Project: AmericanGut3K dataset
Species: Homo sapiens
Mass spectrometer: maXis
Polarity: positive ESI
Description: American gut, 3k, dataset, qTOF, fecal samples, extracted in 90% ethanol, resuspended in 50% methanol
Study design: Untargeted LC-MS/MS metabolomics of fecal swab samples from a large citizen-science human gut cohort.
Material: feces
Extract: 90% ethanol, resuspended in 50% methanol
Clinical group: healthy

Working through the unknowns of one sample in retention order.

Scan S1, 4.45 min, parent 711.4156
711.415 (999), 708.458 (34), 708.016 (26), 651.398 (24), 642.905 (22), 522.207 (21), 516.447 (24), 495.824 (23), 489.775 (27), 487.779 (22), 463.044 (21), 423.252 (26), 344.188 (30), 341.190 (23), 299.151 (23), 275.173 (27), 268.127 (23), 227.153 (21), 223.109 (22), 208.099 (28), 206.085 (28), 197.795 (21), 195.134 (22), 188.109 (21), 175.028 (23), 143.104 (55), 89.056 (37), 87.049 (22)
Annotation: Tentative composition C32H64NaO15+. This ion alone may not settle the call.

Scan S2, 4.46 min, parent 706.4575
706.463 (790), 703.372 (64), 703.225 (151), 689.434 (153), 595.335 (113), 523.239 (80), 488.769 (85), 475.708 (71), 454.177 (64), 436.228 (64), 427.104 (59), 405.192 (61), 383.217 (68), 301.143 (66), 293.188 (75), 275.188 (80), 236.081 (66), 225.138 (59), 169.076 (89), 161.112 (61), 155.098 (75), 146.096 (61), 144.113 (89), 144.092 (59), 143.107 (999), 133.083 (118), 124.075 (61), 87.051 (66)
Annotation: Ranked ion formulas (unconfirmed): C45H60N3O4+ (score 0.19, explains 59%). By mass alone: 146.096 C10H12N+, 143.107 C8H15O2+.

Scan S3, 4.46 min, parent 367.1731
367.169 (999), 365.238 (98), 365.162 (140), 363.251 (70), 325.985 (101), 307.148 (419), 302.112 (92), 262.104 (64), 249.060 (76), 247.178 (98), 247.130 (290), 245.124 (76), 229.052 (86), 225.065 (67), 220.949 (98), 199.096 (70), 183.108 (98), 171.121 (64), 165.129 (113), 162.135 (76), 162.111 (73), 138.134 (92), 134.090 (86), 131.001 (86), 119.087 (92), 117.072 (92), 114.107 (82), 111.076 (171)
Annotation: Tentative composition C17H28NaO7+. This scan alone may not settle the call.

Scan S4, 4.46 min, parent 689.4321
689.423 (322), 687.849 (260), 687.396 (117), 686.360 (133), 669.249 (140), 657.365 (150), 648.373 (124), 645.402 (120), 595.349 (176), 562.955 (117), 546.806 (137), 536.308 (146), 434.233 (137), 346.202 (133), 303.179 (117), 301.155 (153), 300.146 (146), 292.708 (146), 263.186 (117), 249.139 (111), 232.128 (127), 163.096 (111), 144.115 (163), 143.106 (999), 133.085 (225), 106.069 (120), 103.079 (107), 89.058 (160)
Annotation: Tentative composition C32H65O15+. This ion alone may not settle the call.

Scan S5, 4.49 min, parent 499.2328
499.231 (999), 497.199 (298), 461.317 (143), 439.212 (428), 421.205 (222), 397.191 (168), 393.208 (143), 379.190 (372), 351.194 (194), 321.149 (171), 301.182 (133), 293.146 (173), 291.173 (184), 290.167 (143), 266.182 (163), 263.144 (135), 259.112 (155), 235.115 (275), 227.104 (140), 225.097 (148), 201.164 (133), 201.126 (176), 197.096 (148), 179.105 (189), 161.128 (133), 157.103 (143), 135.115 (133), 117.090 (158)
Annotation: Tentative composition C28H35O8+.

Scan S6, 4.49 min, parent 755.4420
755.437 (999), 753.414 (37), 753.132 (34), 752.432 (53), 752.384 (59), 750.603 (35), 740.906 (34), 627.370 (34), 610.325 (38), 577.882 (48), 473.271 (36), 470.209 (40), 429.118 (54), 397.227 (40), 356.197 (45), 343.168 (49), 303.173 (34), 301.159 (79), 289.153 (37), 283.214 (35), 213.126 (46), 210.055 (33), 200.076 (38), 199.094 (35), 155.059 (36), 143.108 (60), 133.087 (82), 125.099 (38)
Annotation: Tentative composition C34H68NaO16+. This ion alone may not settle the call.

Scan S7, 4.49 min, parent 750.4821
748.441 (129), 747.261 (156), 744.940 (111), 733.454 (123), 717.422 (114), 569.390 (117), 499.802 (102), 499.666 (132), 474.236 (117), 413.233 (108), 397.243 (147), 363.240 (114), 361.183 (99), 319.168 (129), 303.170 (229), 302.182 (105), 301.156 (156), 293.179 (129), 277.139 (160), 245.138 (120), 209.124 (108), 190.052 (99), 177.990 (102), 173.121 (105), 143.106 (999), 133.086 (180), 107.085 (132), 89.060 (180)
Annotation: C34H72NO16+; most likely C34H68O16 as [M+NH4]+. No structure assigned. This scan alone may not settle the call. Confidence 0.75.
Assigned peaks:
- 733.454 = C34H69O16+ (NH3 lost)
- 569.390 = C28H57O11+
- 397.243 = C18H37O9+
- 363.240 = C21H33NO4+•
- 319.168 = C22H23O2+
- 293.179 = C20H23NO+•
- 245.138 = C12H21O5+
- 143.106 = C8H15O2+
- 107.085 = C8H11+
- 89.060 = C4H9O2+
Possible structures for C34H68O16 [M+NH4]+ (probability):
- CCCCCC(=O)OCCOCCOCCOCCOCCOCCOCCOCCOCCOCCOCCOCCOCCOCCO (in silico), p=0.14
- something else, p=0.86

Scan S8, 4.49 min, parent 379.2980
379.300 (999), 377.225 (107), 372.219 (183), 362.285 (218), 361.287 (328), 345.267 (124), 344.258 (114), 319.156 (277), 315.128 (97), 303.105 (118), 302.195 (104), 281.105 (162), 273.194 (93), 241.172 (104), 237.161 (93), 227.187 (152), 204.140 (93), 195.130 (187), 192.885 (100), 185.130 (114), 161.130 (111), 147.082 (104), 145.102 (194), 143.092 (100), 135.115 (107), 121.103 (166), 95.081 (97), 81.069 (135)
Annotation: Mass differences fit H2O to 361.287. By mass alone: 143.092 C5H11N4O+, 81.069 C6H9+.

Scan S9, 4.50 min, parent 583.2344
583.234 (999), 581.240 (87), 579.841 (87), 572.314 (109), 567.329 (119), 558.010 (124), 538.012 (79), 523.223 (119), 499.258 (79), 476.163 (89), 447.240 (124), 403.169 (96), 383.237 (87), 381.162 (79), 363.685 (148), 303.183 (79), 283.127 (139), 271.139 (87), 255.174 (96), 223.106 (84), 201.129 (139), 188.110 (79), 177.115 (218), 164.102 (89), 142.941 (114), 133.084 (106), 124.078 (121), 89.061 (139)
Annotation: Tentative composition C28H39O13+. This scan alone may not settle the call.

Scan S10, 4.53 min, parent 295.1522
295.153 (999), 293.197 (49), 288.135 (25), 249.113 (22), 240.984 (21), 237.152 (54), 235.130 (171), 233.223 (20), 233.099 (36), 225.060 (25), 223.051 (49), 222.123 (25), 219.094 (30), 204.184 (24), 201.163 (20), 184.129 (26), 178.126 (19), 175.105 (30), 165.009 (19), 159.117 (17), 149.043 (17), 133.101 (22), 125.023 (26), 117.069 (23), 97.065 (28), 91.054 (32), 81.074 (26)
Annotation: Tentative composition C14H24NaO5+. This scan alone may not settle the call.

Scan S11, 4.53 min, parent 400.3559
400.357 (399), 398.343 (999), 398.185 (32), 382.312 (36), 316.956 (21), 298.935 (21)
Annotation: The ion is C27H46NO+. This scan alone may not settle the call.

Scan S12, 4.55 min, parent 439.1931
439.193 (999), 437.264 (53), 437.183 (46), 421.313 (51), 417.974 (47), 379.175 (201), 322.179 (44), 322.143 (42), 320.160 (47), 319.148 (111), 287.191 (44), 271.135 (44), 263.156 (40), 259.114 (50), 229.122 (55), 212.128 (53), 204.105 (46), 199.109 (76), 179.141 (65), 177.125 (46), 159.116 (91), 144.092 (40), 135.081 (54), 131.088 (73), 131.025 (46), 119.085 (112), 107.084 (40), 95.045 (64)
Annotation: Tentative composition C20H32NaO9+.

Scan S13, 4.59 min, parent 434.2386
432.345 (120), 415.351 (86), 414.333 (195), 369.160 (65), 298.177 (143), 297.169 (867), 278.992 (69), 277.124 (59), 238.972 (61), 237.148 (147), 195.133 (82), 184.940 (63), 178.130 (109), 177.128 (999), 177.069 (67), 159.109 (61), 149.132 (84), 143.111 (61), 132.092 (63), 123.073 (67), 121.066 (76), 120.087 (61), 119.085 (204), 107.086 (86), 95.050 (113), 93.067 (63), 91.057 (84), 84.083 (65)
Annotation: Tentative composition C20H36NO9+. This scan alone may not settle the call. Confidence 0.82.
Assigned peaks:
- 298.177 = C16H26O5+•
- 297.169 = C16H25O5+
- 237.148 = C14H21O3+
- 177.069 = C14H9+
- 149.132 = C11H17+
- 119.085 = C9H11+
- 107.086 = C8H11+
- 95.050 = C6H7O+

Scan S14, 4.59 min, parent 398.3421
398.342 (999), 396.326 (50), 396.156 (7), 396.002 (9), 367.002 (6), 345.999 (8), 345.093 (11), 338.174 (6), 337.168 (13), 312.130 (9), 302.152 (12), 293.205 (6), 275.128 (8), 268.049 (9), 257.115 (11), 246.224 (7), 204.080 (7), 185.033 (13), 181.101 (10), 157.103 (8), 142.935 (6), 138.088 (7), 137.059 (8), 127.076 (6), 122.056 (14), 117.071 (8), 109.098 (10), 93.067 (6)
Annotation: Tentative composition C27H44NO+.

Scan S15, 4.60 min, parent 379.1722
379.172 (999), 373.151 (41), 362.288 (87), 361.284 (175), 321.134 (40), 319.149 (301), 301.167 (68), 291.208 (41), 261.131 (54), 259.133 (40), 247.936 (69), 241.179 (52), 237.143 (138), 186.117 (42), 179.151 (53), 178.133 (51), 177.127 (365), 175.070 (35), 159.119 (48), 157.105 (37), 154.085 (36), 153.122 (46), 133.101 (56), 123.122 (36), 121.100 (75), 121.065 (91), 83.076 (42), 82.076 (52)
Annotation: Tentative composition C18H28NaO7+. Confidence 0.54.
Assigned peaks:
- 379.172 = C18H28NaO7+ precursor
- 319.149 = C16H24NaO5+ (C2H4O2 lost)
- 261.131 = C10H22NaO6+
- 259.133 = C16H19O3+
- 241.179 = C14H25O3+
- 177.127 = C12H17O+
- 121.100 = C9H13+
- 121.065 = C8H9O+

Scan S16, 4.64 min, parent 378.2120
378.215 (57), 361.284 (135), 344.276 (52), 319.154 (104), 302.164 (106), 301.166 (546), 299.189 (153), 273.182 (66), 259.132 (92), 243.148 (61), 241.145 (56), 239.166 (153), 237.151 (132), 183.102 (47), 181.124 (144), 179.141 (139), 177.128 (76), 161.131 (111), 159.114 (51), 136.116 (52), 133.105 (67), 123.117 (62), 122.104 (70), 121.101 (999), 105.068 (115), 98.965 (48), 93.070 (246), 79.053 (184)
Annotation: Tentative composition C17H32NO8+. This scan alone may not settle the call.

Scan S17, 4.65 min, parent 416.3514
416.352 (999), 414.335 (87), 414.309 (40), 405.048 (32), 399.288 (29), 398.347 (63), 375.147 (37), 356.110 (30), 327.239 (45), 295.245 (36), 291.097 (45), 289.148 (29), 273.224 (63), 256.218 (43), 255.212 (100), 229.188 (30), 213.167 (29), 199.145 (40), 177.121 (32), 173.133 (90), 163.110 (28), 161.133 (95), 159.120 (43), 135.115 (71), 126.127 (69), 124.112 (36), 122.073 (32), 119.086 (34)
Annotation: Tentatively Tomatidine, CC1CCC2(NC1)OC1CC3C4CCC5CC(O)CCC5(C)C4CCC3(C)C1C2C (C27H45NO2, [M+H]+).

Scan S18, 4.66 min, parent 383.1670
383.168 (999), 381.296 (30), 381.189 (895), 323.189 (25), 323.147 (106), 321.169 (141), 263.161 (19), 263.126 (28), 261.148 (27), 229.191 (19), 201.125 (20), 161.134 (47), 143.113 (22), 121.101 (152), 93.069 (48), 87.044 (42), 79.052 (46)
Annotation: C17H28NaO8+; most likely C17H28O8 as [M+Na]+. No structure assigned.

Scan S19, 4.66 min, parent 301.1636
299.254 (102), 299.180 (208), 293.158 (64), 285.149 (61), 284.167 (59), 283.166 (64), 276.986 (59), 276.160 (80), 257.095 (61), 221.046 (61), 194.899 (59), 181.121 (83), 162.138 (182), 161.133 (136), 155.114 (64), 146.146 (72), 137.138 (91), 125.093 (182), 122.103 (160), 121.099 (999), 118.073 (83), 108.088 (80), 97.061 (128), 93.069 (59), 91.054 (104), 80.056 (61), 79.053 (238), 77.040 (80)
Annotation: The ion is C15H25O6+. This scan alone may not settle the call. Much of the strong signal is not assigned to this ion.
